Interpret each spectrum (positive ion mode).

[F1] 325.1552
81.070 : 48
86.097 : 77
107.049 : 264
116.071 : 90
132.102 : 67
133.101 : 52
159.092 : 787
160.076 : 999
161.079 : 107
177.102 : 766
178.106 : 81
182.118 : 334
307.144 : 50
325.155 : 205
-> Tentatively O=C(CCc1ccc(O)cc1)NCCc1c[nH]c2ccc(O)cc12 (C19H20N2O3, [M+H]+). Class: Indoles and derivatives. Estimated probability 0.56. tR 180 s.
Structure candidates for C19H20N2O3 [M+H]+, most likely first: O=C(CCc1ccc(O)cc1)NCCc1c[nH]c2ccc(O)cc12, p=0.56; something else, p=0.44
Peak formulas, by exact mass: 325.155 C19H21N2O3+ precursor; 307.144 C19H19N2O2+ (H2O lost); 182.118 C10H16NO2+; 177.102 C10H13N2O+; 160.076 C10H10NO+; 159.092 C10H11N2+; 132.102 C6H14NO2+; 116.071 C5H10NO2+; 107.049 C7H7O+; 86.097 C5H12N+; 81.070 C6H9+

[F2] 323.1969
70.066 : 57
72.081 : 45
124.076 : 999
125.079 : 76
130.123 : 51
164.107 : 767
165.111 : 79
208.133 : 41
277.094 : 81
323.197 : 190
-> Ion C17H27N2O4+, likely [M+H]+ of C17H26N2O4; structure open. Estimated probability 0.77. tR 138 s.
Peak formulas, by exact mass: 323.197 C17H27N2O4+ precursor; 208.133 C12H18NO2+; 164.107 C10H14NO+; 130.123 C7H16NO+; 124.076 C7H10NO+; 72.081 C4H10N+; 70.066 C4H8N+

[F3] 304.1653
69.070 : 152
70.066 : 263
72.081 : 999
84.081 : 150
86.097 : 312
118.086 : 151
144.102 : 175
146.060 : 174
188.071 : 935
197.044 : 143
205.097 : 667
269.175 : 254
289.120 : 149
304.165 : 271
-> [M+H]+ of C16H21N3O3; probably Val-trp, CC(C)C(N)C(=O)NC(Cc1c[nH]c2ccccc12)C(=O)O or a near isomer. Class: Carboxylic acids and derivatives. Estimated probability 0.84. tR 135 s.
Structure candidates for C16H21N3O3 [M+H]+, most likely first: Val-trp, CC(C)C(N)C(=O)NC(Cc1c[nH]c2ccccc12)C(=O)O, p=0.84; something else, p=0.16
Peak formulas, by exact mass: 304.165 C16H22N3O3+ precursor; 205.097 C11H13N2O2+ (C5H9NO lost); 188.071 C11H10NO2+; 146.060 C9H8NO+; 144.102 C7H14NO2+; 118.086 C5H12NO2+; 86.097 C5H12N+; 84.081 C5H10N+; 72.081 C4H10N+; 70.066 C4H8N+; 69.070 C5H9+

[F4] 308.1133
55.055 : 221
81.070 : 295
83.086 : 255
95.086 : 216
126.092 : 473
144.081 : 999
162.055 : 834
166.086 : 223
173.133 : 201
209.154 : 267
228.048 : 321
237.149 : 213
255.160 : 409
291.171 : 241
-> Mass differences fit C6H10O4 to 162.055. Formula candidates: C15H18NO6+ (71% of fragment height). If right, neutral C15H17NO6, [M+H]+. Under C15H18NO6+: fragments: 173.133 C13H17+, 166.086 C9H12NO2+, 162.055 C9H8NO2+, 144.081 C10H10N+, 126.092 C7H12NO+, 95.086 C7H11+, 83.086 C6H11+, 81.070 C6H9+, 55.055 C4H7+. tR 171 s.

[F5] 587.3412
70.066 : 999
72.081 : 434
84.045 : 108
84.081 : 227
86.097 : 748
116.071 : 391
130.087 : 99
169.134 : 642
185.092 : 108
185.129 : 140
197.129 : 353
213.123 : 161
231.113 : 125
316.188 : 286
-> Ion C26H47N6O9+, likely [M+H]+ of C26H46N6O9; structure open. Class: Polypeptides. A better scan would help confirm this. Estimated probability 0.92. tR 131 s.
Peak formulas, by exact mass: 316.188 C14H26N3O5+; 231.113 C13H15N2O2+; 213.123 C10H17N2O3+; 197.129 C10H17N2O2+; 185.129 C9H17N2O2+; 185.092 C8H13N2O3+; 169.134 C9H17N2O+; 130.087 C6H12NO2+; 116.071 C5H10NO2+; 86.097 C5H12N+; 84.081 C5H10N+; 84.045 C4H6NO+; 72.081 C4H10N+; 70.066 C4H8N+

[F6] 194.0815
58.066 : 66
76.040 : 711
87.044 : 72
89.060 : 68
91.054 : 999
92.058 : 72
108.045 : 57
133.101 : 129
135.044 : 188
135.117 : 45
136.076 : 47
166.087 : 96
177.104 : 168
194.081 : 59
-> [M+H]+ of C10H11NO3, probably Phenylacetylglycine, O=C(O)CNC(=O)Cc1ccccc1. Class: Carboxylic acids and derivatives. Estimated probability 0.88. tR 129 s.
Structure candidates for C10H11NO3 [M+H]+, most likely first: Phenylacetylglycine, O=C(O)CNC(=O)Cc1ccccc1, p=0.88; something else, p=0.12
Peak formulas, by exact mass: 194.081 C10H12NO3+ precursor; 166.087 C9H12NO2+ (CO lost); 136.076 C8H10NO+ (C2H2O2 lost); 135.044 C8H7O2+ (C2H5NO lost); 108.045 C6H6NO+ (C4H6O2 lost); 91.054 C7H7+ benzyl/tropylium; 89.060 C4H9O2+; 87.044 C4H7O2+; 76.040 C2H6NO2+; 58.066 C3H8N+

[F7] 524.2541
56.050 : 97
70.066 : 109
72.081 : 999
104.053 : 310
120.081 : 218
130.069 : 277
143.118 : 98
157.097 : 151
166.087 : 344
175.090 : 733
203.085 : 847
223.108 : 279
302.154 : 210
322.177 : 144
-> Fragments with one fitting formula: 166.087 C9H12NO2+, 157.097 C7H13N2O2+, 143.118 C7H15N2O+, 120.081 C8H10N+, 72.081 C4H10N+, 70.066 C4H8N+, 56.050 C3H6N+. Formula candidates: C24H38N5O6S+ (100% of fragment height). tR 164 s.

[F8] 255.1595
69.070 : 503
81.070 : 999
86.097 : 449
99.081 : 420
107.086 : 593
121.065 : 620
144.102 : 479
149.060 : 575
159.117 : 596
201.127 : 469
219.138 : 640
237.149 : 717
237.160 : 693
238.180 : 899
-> Mass differences fit H2O to 237.149, 2 H2O to 219.138, 3 H2O to 201.127. Fragments with one fitting formula: 121.065 C8H9O+, 107.086 C8H11+, 99.081 C6H11O+, 86.097 C5H12N+, 81.070 C6H9+, 69.070 C5H9+. tR 129 s.

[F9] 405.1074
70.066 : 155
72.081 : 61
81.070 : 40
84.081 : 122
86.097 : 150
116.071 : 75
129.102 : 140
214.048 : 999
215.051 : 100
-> Tentative composition C20H18N2NaO6+. Estimated probability 0.54. tR 140 s.
Peak formulas, by exact mass: 214.048 C10H9NNaO3+; 116.071 C5H10NO2+; 84.081 C5H10N+; 81.070 C6H9+; 72.081 C4H10N+; 70.066 C4H8N+

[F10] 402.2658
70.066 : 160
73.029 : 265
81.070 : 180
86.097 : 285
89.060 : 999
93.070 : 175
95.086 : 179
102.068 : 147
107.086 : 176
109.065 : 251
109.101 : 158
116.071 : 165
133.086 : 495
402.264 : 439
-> Fragments with one fitting formula: 116.071 C5H10NO2+, 109.101 C8H13+, 109.065 C7H9O+, 107.086 C8H11+, 95.086 C7H11+, 93.070 C7H9+, 89.060 C4H9O2+, 86.097 C5H12N+, 81.070 C6H9+, 73.029 C3H5O2+, 70.066 C4H8N+. tR 169 s.

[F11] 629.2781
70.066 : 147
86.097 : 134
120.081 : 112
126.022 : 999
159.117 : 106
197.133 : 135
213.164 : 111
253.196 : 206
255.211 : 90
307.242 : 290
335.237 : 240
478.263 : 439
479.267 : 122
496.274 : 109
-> Ion C26H49N2O11S2+, likely [M+NH4]+ of C26H45NO11S2; structure open. Class: Steroids and steroid derivatives. Estimated probability 0.87. tR 180 s.
Peak formulas, by exact mass: 255.211 C19H27+; 253.196 C19H25+; 213.164 C16H21+; 197.133 C15H17+; 159.117 C12H15+; 126.022 C2H8NO3S+; 120.081 C8H10N+; 86.097 C5H12N+; 70.066 C4H8N+

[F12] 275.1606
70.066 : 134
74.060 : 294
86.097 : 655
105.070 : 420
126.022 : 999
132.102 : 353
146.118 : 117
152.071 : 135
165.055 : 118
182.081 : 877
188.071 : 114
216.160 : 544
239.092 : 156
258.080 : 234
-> Composition C12H23N2O5+; not identified further. Another ion of the same compound would help confirm this. Estimated probability 0.94. tR 128 s.
Peak formulas, by exact mass: 216.160 C11H22NO3+ (CHNO2 lost); 182.081 C9H12NO3+ (C3H11NO2 lost); 165.055 C9H9O3+; 146.118 C7H16NO2+; 132.102 C6H14NO2+; 105.070 C8H9+; 86.097 C5H12N+; 74.060 C3H8NO+; 70.066 C4H8N+

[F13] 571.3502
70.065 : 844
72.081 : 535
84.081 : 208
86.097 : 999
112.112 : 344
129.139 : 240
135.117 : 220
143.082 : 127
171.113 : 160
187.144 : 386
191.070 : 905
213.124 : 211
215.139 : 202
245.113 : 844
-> Tentative composition C31H47N4O6+. A better scan would help confirm this. Estimated probability 0.76. tR 146 s.
Peak formulas, by exact mass: 245.113 C10H17N2O5+; 215.139 C10H19N2O3+; 213.124 C10H17N2O3+; 191.070 C11H11O3+; 187.144 C9H19N2O2+; 171.113 C8H15N2O2+; 143.082 C6H11N2O2+; 129.139 C7H17N2+; 112.112 C7H14N+; 86.097 C5H12N+; 84.081 C5H10N+; 72.081 C4H10N+; 70.065 C4H8N+

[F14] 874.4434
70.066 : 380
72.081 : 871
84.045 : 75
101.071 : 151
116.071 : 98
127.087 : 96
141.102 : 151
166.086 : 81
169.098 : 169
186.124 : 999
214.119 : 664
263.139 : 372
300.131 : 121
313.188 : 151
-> Tentative composition C39H60N11O12+. Estimated probability 0.69. tR 156 s.
Peak formulas, by exact mass: 263.139 C14H19N2O3+; 214.119 C9H16N3O3+; 186.124 C8H16N3O2+; 169.098 C8H13N2O2+; 166.086 C9H12NO2+; 141.102 C7H13N2O+; 127.087 C6H11N2O+; 116.071 C5H10NO2+; 101.071 C4H9N2O+; 84.045 C4H6NO+; 72.081 C4H10N+; 70.066 C4H8N+

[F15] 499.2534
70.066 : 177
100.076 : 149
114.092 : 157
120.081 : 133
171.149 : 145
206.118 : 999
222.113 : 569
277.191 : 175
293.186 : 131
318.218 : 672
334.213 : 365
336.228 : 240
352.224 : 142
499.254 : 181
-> Ion C24H36N4NaO6+, likely [M+Na]+ of C24H36N4O6; structure open. A better scan would help confirm this. Estimated probability 0.90. tR 165 s.
Structure candidates for C24H36N4O6 [M+Na]+, most likely first: CCC(C)C(N)C(=O)NC(C(=O)NC(Cc1ccccc1)C(=O)N1CCCC1C(=O)O)C(C)O (in silico), p=0.08; CCC(C)C(NC(=O)C(N)C(C)O)C(=O)NC(Cc1ccccc1)C(=O)N1CCCC1C(=O)O (in silico), p=0.03; something else, p=0.89
Peak formulas, by exact mass: 499.254 C24H36N4NaO6+ precursor; 352.224 C18H30N3O4+; 336.228 C18H30N3O3+; 334.213 C18H28N3O3+; 318.218 C18H28N3O2+; 293.186 C16H25N2O3+; 277.191 C16H25N2O2+; 222.113 C12H16NO3+; 206.118 C12H16NO2+; 171.149 C9H19N2O+; 120.081 C8H10N+; 114.092 C6H12NO+; 100.076 C5H10NO+; 70.066 C4H8N+

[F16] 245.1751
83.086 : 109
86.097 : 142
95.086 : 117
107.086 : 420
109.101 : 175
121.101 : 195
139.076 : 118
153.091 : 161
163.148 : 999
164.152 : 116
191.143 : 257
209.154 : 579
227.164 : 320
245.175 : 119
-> Mass differences fit H2O to 227.164, 2 H2O to 209.154, 3 H2O to 191.143. Fragments with one fitting formula: 109.101 C8H13+, 95.086 C7H11+, 86.097 C5H12N+, 83.086 C6H11+. tR 165 s.

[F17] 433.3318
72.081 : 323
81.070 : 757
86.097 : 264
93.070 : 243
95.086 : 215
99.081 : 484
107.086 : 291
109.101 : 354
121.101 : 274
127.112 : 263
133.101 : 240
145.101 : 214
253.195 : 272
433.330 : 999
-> Fragments with one fitting formula: 145.101 C11H13+, 127.112 C8H15O+, 109.101 C8H13+, 107.086 C8H11+, 99.081 C6H11O+, 95.086 C7H11+, 93.070 C7H9+, 86.097 C5H12N+, 81.070 C6H9+, 72.081 C4H10N+. tR 182 s.

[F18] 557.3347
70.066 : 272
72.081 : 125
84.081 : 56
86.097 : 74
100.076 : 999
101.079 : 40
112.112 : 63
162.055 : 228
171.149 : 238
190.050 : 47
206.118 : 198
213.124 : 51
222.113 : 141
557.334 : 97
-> Tentative composition C30H45N4O6+. Class: Phenols. Estimated probability 0.78. tR 146 s.
Peak formulas, by exact mass: 557.334 C30H45N4O6+ precursor; 222.113 C12H16NO3+; 213.124 C10H17N2O3+; 206.118 C12H16NO2+; 190.050 C10H8NO3+; 171.149 C9H19N2O+; 162.055 C9H8NO2+; 112.112 C7H14N+; 100.076 C5H10NO+; 86.097 C5H12N+; 84.081 C5H10N+; 72.081 C4H10N+; 70.066 C4H8N+

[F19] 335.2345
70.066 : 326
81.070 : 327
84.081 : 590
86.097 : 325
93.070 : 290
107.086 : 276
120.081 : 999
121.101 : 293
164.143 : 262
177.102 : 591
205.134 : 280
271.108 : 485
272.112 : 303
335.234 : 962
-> Tentative composition C19H31N2O3+. Estimated probability 0.60. tR 160 s.
Peak formulas, by exact mass: 335.234 C19H31N2O3+ precursor; 205.134 C12H17N2O+; 177.102 C10H13N2O+; 164.143 C11H18N+; 120.081 C8H10N+; 107.086 C8H11+; 93.070 C7H9+; 86.097 C5H12N+; 84.081 C5H10N+; 81.070 C6H9+; 70.066 C4H8N+

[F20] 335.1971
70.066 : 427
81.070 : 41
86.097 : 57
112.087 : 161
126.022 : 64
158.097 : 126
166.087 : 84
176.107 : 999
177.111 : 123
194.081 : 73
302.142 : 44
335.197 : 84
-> Fragments with one fitting formula: 166.087 C9H12NO2+, 158.097 C11H12N+, 112.087 C5H10N3+, 86.097 C5H12N+, 70.066 C4H8N+. Formula candidates: C18H27N2O4+ (76% of fragment height). tR 156 s.

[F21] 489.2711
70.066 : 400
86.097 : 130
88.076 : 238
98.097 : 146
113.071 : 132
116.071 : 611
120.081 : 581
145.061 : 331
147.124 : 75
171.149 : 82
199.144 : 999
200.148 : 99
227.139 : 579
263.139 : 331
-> Tentative composition C25H37N4O6+. Estimated probability 0.64. tR 158 s.
Peak formulas, by exact mass: 263.139 C14H19N2O3+; 227.139 C11H19N2O3+; 199.144 C10H19N2O2+; 171.149 C9H19N2O+; 147.124 C5H15N4O+; 145.061 C5H9N2O3+; 120.081 C8H10N+; 116.071 C5H10NO2+; 113.071 C5H9N2O+; 98.097 C6H12N+; 88.076 C4H10NO+; 86.097 C5H12N+; 70.066 C4H8N+

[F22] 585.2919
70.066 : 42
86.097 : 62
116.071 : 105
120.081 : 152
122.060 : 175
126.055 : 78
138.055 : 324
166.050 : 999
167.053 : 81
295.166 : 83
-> Tentative composition C30H41N4O8+. Another ion of the same compound would help confirm this. Estimated probability 0.63. tR 175 s.
Peak formulas, by exact mass: 295.166 C15H23N2O4+; 166.050 C8H8NO3+; 138.055 C7H8NO2+; 126.055 C6H8NO2+; 122.060 C7H8NO+; 120.081 C8H10N+; 116.071 C5H10NO2+; 86.097 C5H12N+; 70.066 C4H8N+

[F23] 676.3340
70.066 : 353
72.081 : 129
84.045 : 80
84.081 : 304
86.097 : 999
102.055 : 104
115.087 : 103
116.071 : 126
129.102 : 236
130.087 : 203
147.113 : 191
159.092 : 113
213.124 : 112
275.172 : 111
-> Tentative composition C28H50N7O10S+. Estimated probability 0.69. tR 142 s.
Structure candidates for C28H49N7O10S [M+H]+, most likely first: CSCCC(NC=O)C(=O)NC(CC(C)C)C(=O)NC(CCC(=O)O)C(=O)NCC(=O)NC(C)C(=O)NC(CCCCN)C(=O)O (in silico), p=0.12; something else, p=0.88
Peak formulas, by exact mass: 275.172 C11H23N4O4+; 213.124 C10H17N2O3+; 159.092 C10H11N2+; 147.113 C6H15N2O2+; 130.087 C6H12NO2+; 129.102 C6H13N2O+; 116.071 C5H10NO2+; 115.087 C5H11N2O+; 102.055 C4H8NO2+; 86.097 C5H12N+; 84.081 C5H10N+; 84.045 C4H6NO+; 72.081 C4H10N+; 70.066 C4H8N+

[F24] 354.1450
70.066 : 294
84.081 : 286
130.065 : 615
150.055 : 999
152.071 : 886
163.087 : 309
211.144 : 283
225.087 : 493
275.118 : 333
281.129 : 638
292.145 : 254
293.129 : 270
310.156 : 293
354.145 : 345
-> Tentatively Cc1ncc(CO)c(C2NC(C(=O)O)Cc3c2[nH]c2ccccc32)c1O (C19H19N3O4, [M+H]+). Estimated probability 0.51. tR 142 s.
Structure candidates for C19H19N3O4 [M+H]+, most likely first: Cc1ncc(CO)c(C2NC(C(=O)O)Cc3c2[nH]c2ccccc32)c1O, p=0.51; something else, p=0.49
Peak formulas, by exact mass: 354.145 C19H20N3O4+ precursor; 310.156 C18H20N3O2+ (CO2 lost); 293.129 C18H17N2O2+ (CH3NO2 lost); 292.145 C18H18N3O+ (CH2O3 lost); 281.129 C17H17N2O2+ (C2H3NO2 lost); 275.118 C18H15N2O+ (CH5NO3 lost); 225.087 C10H13N2O4+; 163.087 C9H11N2O+; 152.071 C8H10NO2+; 150.055 C8H8NO2+; 130.065 C9H8N+; 84.081 C5H10N+; 70.066 C4H8N+

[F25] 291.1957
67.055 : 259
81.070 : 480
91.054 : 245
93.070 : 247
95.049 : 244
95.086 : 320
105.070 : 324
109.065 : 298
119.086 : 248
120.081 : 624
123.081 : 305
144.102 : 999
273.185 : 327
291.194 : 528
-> Mass differences fit H2O to 273.185. Fragments with one fitting formula: 123.081 C8H11O+, 119.086 C9H11+, 109.065 C7H9O+, 105.070 C8H9+, 95.086 C7H11+, 95.049 C6H7O+, 93.070 C7H9+, 91.054 C7H7+, 81.070 C6H9+, 67.055 C5H7+. tR 183 s.

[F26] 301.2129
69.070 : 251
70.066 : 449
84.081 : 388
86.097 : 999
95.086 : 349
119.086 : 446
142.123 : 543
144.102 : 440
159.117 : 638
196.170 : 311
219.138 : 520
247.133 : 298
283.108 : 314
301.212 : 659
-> Ion C15H29N2O4+, likely [M+H]+ of C15H28N2O4; structure open. Class: Carboxylic acids and derivatives. A better scan would help confirm this. Estimated probability 0.92. tR 137 s.
Structure candidates for C15H28N2O4 [M+H]+, most likely first: CCCCCCC(=O)NCCCCC(NC(C)=O)C(=O)O (in silico), p=0.13; CC(=O)CCCCCNCCCCC(NC(C)=O)C(=O)O (in silico), p=0.03; something else, p=0.84
Peak formulas, by exact mass: 301.212 C15H29N2O4+ precursor; 219.138 C14H19O2+ (CH10N2O2 lost); 196.170 C12H22NO+; 159.117 C12H15+; 144.102 C7H14NO2+; 142.123 C8H16NO+; 119.086 C9H11+; 95.086 C7H11+; 86.097 C5H12N+; 84.081 C5H10N+; 70.066 C4H8N+; 69.070 C5H9+

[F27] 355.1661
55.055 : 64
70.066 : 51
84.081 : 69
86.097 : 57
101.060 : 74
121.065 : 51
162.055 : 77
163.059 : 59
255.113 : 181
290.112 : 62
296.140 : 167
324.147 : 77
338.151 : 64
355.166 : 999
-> Fragments with one fitting formula: 121.065 C8H9O+, 101.060 C5H9O2+, 86.097 C5H12N+, 84.081 C5H10N+, 70.066 C4H8N+. tR 135 s.

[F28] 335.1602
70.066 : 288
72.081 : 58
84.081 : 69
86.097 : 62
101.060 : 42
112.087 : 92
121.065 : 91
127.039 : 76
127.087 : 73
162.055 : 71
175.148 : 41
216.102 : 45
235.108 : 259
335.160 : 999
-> Fragments with one fitting formula: 127.087 C6H11N2O+, 127.039 C6H7O3+, 121.065 C8H9O+, 112.087 C5H10N3+, 101.060 C5H9O2+, 86.097 C5H12N+, 84.081 C5H10N+, 72.081 C4H10N+, 70.066 C4H8N+. tR 134 s.

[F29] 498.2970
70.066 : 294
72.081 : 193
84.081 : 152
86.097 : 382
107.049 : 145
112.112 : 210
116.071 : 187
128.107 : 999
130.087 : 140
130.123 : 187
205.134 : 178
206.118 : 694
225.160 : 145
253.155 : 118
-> Formula candidates: C28H40N3O5+ (100% of fragment height). Under C28H40N3O5+: main product ions: 253.155 C13H21N2O3+, 225.160 C12H21N2O2+, 206.118 C12H16NO2+, 205.134 C12H17N2O+, 130.123 C7H16NO+, 130.087 C6H12NO2+, 128.107 C7H14NO+, 116.071 C5H10NO2+, 112.112 C7H14N+, 107.049 C7H7O+, 86.097 C5H12N+, 84.081 C5H10N+, 72.081 C4H10N+, 70.066 C4H8N+. tR 155 s.

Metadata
Organism: Mus musculus
Instrument: Q Exactive
Material: feces
Method: C18 positive mode DDA Q Exactive
Project: Maternal Infant Mouse Antibiotics
